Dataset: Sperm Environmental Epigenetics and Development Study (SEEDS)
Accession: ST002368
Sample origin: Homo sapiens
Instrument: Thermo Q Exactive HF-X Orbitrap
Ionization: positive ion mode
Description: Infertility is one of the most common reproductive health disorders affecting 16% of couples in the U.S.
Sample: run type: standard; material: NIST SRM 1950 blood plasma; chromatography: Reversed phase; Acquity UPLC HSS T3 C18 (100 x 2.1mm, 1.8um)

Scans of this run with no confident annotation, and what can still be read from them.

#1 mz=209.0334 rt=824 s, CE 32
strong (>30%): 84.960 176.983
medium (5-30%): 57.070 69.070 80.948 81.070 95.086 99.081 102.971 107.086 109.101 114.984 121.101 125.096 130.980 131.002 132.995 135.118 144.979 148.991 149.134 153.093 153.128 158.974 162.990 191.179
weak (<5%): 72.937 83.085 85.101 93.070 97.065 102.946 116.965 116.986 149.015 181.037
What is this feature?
Reads as inorganic or metal-containing ion. Estimated probability 0.80. The spectrum may be mixed.

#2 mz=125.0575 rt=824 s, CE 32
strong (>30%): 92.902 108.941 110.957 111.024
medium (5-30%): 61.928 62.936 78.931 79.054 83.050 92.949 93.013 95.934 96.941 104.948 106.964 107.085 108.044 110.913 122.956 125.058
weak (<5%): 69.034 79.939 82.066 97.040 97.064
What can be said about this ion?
Small ions: 83.050 C5H7O+. No formula scored well. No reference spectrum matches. The spectrum may be mixed.

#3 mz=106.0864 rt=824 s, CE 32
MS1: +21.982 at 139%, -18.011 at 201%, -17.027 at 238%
strong (>30%): 70.065 [C4H8N+] 74.931 88.076 [C4H10NO+] 106.086 [precursor]
medium (5-30%): 60.045 [C2H6NO+] 79.055 91.055 91.941
Annotation?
[M+H]+ of C4H11NO2, probably Diethanolamine, OCCNCCO. Likely class: Organonitrogen compounds. Estimated probability 0.88.
Possible structures for C4H11NO2 [M+H]+ (probability): Diethanolamine, OCCNCCO, p=88%; not listed, p=12%

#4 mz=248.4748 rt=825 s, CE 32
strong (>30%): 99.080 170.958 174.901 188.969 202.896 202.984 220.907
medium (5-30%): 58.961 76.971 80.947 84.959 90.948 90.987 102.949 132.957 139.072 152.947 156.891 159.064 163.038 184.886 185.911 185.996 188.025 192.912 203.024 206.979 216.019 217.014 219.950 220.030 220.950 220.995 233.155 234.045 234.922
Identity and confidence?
No formula scored well. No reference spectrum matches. The spectrum may be mixed.

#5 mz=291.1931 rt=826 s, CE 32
strong (>30%): 249.185 [C16H25O2+] 291.197 [precursor]
weak (<5%): 233.154
What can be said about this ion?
Tentative composition C18H27O3+. Estimated probability 0.80. The spectrum may be mixed.
Possible structures for C18H26O3 [M+H]+ (probability): Octinoxate, CCCCC(CC)COC(=O)C=Cc1ccc(OC)cc1, p=43%; COc1cc(C)c(OC(C)=O)c2c1C(C)CCC2C(C)C, p=3%; not listed, p=54%

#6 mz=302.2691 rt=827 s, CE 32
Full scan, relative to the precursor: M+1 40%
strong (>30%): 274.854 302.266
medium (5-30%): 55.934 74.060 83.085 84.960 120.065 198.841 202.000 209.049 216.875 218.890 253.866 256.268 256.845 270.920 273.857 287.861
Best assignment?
Small ions: 120.065 C4H10NO3+, 83.085 C6H11+, 74.060 C3H8NO+. No formula scored well. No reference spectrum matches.

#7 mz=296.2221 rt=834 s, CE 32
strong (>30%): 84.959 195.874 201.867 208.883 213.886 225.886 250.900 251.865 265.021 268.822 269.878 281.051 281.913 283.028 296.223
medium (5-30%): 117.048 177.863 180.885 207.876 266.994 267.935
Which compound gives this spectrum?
Reads as inorganic or metal-containing ion. Estimated probability 0.80. The spectrum may be mixed.

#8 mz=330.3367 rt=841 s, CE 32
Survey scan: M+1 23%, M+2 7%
strong (>30%): 330.337 [precursor]
medium (5-30%): 88.076 98.984
weak (<5%): 62.060 70.065 93.069 [C7H9+] 95.085 [C7H11+] 106.086 121.101 [C9H13+] 176.990 279.011 312.324 327.251
Identity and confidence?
Composition C20H44NO2+; not identified further. Likely class: Fatty Acyls. Estimated probability 0.97.

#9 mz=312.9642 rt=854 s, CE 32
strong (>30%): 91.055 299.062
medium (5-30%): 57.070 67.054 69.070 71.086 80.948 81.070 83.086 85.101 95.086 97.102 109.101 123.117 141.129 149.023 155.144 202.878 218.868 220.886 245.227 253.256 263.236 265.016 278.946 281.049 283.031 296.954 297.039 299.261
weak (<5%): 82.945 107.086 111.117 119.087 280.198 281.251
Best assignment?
Small ions: 109.101 C8H13+, 97.102 C7H13+, 95.086 C7H11+, 91.055 C7H7+, 85.101 C6H13+, 83.086 C6H11+, 81.070 C6H9+, 71.086 C5H11+, 69.070 C5H9+, 67.054 C5H7+, 57.070 C4H9+. Possible markers: 91.055 (benzyl or tropylium). No formula scored well. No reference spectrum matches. The spectrum may be mixed.

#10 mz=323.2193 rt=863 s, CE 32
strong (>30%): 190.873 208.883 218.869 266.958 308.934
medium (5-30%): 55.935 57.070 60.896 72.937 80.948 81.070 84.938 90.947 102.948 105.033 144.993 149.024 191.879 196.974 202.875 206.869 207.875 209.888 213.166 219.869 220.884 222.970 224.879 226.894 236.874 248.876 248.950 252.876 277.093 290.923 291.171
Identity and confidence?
Small ions: 105.033 C7H5O+, 81.070 C6H9+, 57.070 C4H9+. No formula scored well. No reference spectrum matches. The spectrum may be mixed.

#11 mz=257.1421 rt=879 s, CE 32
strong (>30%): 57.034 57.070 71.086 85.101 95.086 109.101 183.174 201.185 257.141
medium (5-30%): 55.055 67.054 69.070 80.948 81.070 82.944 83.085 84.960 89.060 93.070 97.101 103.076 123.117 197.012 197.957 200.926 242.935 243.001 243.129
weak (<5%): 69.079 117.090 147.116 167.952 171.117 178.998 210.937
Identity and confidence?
Small ions: 123.117 C9H15+, 109.101 C8H13+, 97.101 C7H13+, 95.086 C7H11+, 93.070 C7H9+, 85.101 C6H13+, 83.085 C6H11+, 81.070 C6H9+, 71.086 C5H11+, 69.070 C5H9+, 67.054 C5H7+, 57.070 C4H9+, 57.034 C3H5O+, 55.055 C4H7+. No formula scored well. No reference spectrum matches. The spectrum may be mixed.

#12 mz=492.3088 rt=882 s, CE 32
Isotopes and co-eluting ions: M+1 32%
strong (>30%): 104.107 [C5H14NO+] 184.074 [C5H15NO4P+] 492.314 [precursor]
medium (5-30%): 57.966 86.097 [C5H12N+]
Which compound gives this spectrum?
Tentatively the lipid LPC 16:2 (C24H46NO7P, [M+H]+). Estimated probability 0.66.

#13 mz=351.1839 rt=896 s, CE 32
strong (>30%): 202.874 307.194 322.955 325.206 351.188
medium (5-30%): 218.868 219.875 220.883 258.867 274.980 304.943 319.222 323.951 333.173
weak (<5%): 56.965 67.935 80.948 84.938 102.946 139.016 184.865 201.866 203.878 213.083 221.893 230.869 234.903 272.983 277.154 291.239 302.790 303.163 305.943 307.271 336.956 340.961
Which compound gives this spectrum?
Mass differences fit CO2 to 307.194. No formula scored well. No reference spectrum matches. The spectrum may be mixed.

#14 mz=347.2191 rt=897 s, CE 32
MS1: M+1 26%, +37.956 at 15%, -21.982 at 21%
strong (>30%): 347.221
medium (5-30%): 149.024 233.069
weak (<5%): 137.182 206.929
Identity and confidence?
Composition C19H32NaO4+; not identified further. Another ion of the same compound would help confirm this.

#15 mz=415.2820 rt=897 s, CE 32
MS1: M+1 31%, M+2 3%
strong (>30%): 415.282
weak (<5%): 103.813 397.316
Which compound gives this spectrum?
Composition C24H40NaO4+; not identified further. Another ion of the same compound would help confirm this.

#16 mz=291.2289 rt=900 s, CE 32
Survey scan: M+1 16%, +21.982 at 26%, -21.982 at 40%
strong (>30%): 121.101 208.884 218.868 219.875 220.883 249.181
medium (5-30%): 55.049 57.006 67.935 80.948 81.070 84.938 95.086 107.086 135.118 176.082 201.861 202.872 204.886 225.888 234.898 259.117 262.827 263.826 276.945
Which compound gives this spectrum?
Small ions: 95.086 C7H11+, 81.070 C6H9+. No formula scored well. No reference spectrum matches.
